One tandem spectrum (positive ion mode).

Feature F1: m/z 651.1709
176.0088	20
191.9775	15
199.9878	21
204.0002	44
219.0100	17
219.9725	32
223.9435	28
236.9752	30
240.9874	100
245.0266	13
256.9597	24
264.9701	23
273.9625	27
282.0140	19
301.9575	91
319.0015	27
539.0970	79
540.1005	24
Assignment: Not annotated.
